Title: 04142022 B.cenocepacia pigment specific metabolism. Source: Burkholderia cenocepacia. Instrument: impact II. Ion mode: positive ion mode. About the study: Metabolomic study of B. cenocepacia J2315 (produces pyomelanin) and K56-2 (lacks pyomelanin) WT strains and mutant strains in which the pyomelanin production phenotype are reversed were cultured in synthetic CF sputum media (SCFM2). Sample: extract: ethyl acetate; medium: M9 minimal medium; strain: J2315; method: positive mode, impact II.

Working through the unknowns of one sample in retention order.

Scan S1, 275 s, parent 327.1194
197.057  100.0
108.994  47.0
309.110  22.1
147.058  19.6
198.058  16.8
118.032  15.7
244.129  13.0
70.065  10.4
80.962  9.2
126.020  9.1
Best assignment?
Losses from the precursor: H2O to 309.110, C6H12O6 to 147.058. By mass alone: 70.065 C4H8N+. Ranked ion formulas (unconfirmed): C11H23N2O7S+ (87% of fragment height).

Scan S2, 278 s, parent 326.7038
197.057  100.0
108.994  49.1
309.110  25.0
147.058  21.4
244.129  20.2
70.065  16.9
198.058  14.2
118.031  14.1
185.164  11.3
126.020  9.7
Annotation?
By mass alone: 70.065 C4H8N+. Often a marker: 70.065 (proline immonium); isomers are possible.

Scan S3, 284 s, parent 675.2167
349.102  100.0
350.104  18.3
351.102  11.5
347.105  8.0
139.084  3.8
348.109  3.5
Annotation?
Ranked ion formulas (unconfirmed): C23H39N4O19+ (100% of fragment height).
